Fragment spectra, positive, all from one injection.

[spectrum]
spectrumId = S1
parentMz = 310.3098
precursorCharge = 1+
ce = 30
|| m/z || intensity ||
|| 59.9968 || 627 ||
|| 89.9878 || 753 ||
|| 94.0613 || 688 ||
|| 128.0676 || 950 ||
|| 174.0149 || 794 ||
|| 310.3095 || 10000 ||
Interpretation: Composition C20H40NO+; not identified further. Possibly formed in the source. Retention 22.1 min.

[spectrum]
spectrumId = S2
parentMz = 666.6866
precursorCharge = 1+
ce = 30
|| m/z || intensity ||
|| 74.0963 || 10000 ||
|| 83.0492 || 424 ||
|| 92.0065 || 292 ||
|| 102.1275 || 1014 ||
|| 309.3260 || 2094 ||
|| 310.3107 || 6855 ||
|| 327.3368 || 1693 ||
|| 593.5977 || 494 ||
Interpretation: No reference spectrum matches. Candidate ion formulas, none certain: C42H88N3O2+ (81% of fragment height). If C42H88N3O2+: peaks explained: 593.5977 C38H77N2O2+, 327.3368 C20H43N2O+, 310.3107 C20H40NO+, 309.3260 C20H41N2+, 102.1275 C6H16N+, 83.0492 C5H7O+, 74.0963 C4H12N+. Retention 22.1 min.

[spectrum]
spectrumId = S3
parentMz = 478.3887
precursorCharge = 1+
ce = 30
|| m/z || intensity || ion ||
|| 88.1117 || 10000 || C5H14N+ ||
Interpretation: Tentative composition C29H52NO4+. Confidence 0.81. Retention 22.1 min.

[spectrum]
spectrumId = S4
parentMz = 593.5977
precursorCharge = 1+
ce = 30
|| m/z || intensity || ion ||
|| 309.3258 || 2310 || C20H41N2+ ||
|| 310.3092 || 10000 || C20H40NO+ ||
|| 327.3372 || 1888 || C20H43N2O+ ||
Interpretation: [M+H]+ of C38H76N2O2; probably CCCCCCCCCCCCCCCCCC(=O)NCCNC(=O)CCCCCCCCCCCCCCCCC or a near isomer. Likely class: Fatty Acyls. Confidence 0.75. Retention 22.1 min.
Ranked candidates for C38H76N2O2 [M+H]+: CCCCCCCCCCCCCCCCCC(=O)NCCNC(=O)CCCCCCCCCCCCCCCCC 0.75 | none of these 0.25

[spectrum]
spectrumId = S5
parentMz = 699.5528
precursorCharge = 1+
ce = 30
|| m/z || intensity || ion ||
|| 57.0699 || 1290 || C4H9+ ||
|| 74.0961 || 1733 ||  ||
|| 85.0642 || 1815 || C5H9O+ ||
|| 92.0058 || 1213 ||  ||
|| 92.0116 || 1372 ||  ||
|| 395.3150 || 2664 || C24H43O4+ ||
|| 423.3423 || 2174 || C24H48NaO4+ ||
|| 445.3270 || 2179 || C26H46NaO4+ ||
|| 575.4969 || 1682 ||  ||
|| 699.5499 || 10000 || precursor ||
Interpretation: Tentative composition C42H76NaO6+. Retention 22.2 min.

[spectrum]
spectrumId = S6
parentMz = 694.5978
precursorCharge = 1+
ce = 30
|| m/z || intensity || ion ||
|| 57.0699 || 1638 || C4H9+ ||
|| 69.0698 || 1074 || C5H9+ ||
|| 81.0698 || 1116 || C6H9+ ||
|| 85.0645 || 1653 || C5H9O+ ||
|| 95.0853 || 1134 || C7H11+ ||
|| 102.1275 || 10000 ||  ||
|| 121.1011 || 909 || C9H13+ ||
|| 395.3152 || 2157 || C24H43O4+ ||
|| 423.3455 || 3457 || C26H47O4+ ||
|| 575.5018 || 1466 || C37H67O4+ ||
Interpretation: Tentative composition C42H80NO6+. Likely class: Glycerolipids. Confidence 0.87. Retention 22.2 min.

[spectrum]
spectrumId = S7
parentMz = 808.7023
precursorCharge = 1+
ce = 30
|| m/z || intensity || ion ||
|| 57.0701 || 3152 || C4H9+ ||
|| 71.0854 || 3765 || C5H11+ ||
|| 81.0698 || 7090 || C6H9+ ||
|| 83.0852 || 5996 || C6H11+ ||
|| 95.0853 || 10000 || C7H11+ ||
|| 97.1011 || 3008 || C7H13+ ||
|| 109.1010 || 5308 || C8H13+ ||
|| 535.4343 || 6538 || C33H59O5+ ||
|| 537.4501 || 2812 || C33H61O5+ ||
|| 549.4865 || 8931 || C35H65O4+ ||
Interpretation: Tentative composition C49H94NO7+. Confidence 0.51. Retention 22.2 min.

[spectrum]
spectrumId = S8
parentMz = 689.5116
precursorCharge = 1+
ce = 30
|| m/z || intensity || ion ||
|| 50.0637 || 5347 ||  ||
|| 92.0103 || 10000 ||  ||
|| 118.0771 || 6348 || C9H10+• ||
|| 119.9067 || 6606 ||  ||
|| 197.1159 || 7793 || C11H17O3+ ||
|| 242.2691 || 7900 ||  ||
|| 482.4667 || 9238 ||  ||
Interpretation: Tentative composition C40H74KO6+. Retention 22.2 min.

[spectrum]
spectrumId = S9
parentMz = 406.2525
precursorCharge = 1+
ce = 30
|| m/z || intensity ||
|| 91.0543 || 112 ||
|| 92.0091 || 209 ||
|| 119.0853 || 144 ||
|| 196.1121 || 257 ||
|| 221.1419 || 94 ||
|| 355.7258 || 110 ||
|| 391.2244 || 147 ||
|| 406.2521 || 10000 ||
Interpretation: Tentatively diAMS, CC(C)(c1ccccc1)c1ccc(Nc2ccc(C(C)(C)c3ccccc3)cc2)cc1 (C30H31N, [M+H]+). Retention 22.2 min.

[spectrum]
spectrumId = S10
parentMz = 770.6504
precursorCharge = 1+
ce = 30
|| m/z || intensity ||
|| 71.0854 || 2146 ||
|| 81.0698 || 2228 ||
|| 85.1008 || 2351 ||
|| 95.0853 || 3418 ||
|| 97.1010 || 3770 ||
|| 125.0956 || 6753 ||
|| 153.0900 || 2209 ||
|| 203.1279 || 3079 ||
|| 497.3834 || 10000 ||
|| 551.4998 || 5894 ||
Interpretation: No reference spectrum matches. No confident formula. Small ions: 125.0956 C8H13O+, 97.1010 C7H13+, 95.0853 C7H11+, 85.1008 C6H13+, 81.0698 C6H9+, 71.0854 C5H11+. Retention 22.2 min.

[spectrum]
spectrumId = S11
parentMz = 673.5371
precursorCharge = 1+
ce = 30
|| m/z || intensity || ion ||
|| 57.0700 || 1636 || C4H9+ ||
|| 85.0647 || 1111 || C5H9O+ ||
|| 95.0854 || 1160 || C7H11+ ||
|| 395.3149 || 1653 || C24H43O4+ ||
|| 397.3290 || 1241 ||  ||
|| 417.2975 || 1547 || C24H42NaO4+ ||
|| 419.3105 || 1146 ||  ||
|| 549.4869 || 1617 || C35H65O4+ ||
|| 571.4666 || 954 || C35H64NaO4+ ||
|| 673.5353 || 10000 || precursor ||
Interpretation: Tentative composition C40H74NaO6+. Retention 22.2 min.

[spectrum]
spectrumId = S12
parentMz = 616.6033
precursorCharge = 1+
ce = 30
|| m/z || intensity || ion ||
|| 61.9151 || 252 ||  ||
|| 92.0110 || 739 ||  ||
|| 108.0461 || 238 ||  ||
|| 250.2523 || 676 || C17H32N+ ||
|| 262.2520 || 10000 || C18H32N+ ||
|| 280.2637 || 1058 || C18H34NO+ ||
|| 352.1571 || 277 ||  ||
|| 354.3712 || 393 ||  ||
|| 396.8896 || 298 ||  ||
|| 603.0839 || 361 ||  ||
Interpretation: Tentatively the lipid Cer 41:2;O2 (C41H79NO3, [M+H-H2O]+). Confidence 0.56. Retention 22.2 min.

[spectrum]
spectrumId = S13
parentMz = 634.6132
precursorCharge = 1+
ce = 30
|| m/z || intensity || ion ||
|| 71.0121 || 259 ||  ||
|| 89.0595 || 317 ||  ||
|| 92.0099 || 219 ||  ||
|| 133.0852 || 469 ||  ||
|| 217.1851 || 248 ||  ||
|| 222.0856 || 278 ||  ||
|| 250.2512 || 848 ||  ||
|| 262.2522 || 10000 || C18H32N+ ||
|| 280.2622 || 1250 || C18H34NO+ ||
Interpretation: Tentatively the lipid Cer 41:2;O2 (C41H79NO3, [M+H]+). Confidence 0.66. Retention 22.2 min.

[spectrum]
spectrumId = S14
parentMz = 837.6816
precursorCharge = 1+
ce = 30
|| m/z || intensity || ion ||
|| 81.0698 || 706 || C6H9+ ||
|| 86.0961 || 3103 || C5H12N+ ||
|| 92.0087 || 1192 ||  ||
|| 95.0856 || 926 || C7H11+ ||
|| 121.1015 || 1031 || C9H13+ ||
|| 146.9813 || 4343 || C2H5NaO4P+ ||
|| 547.4691 || 1138 ||  ||
|| 548.4799 || 2328 || C31H67NO4P+ ||
|| 654.6146 || 10000 ||  ||
|| 778.6057 || 3228 || C44H86NNaO6P+ (loss of C3H9N) ||
Interpretation: Likely the lipid SM 42:1;O2 (C47H95N2O6P, [M+Na]+). A better scan would help confirm this. Confidence 0.78. Retention 22.2 min.

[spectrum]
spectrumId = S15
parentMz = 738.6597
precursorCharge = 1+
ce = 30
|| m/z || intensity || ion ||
|| 71.0855 || 632 || C5H11+ ||
|| 88.1117 || 10000 ||  ||
|| 92.0107 || 381 ||  ||
Interpretation: Tentative composition C45H88NO6+. A better scan would help confirm this. Confidence 0.71. Retention 22.2 min.

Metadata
Organism or sample type: Mus musculus
Acquired on: Thermo Q Exactive Orbitrap
Strain: 3T3-L1
Dose: 100 uM
Treatment: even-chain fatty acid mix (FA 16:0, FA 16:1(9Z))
Genotype: wild type
Time: 96 h
Material: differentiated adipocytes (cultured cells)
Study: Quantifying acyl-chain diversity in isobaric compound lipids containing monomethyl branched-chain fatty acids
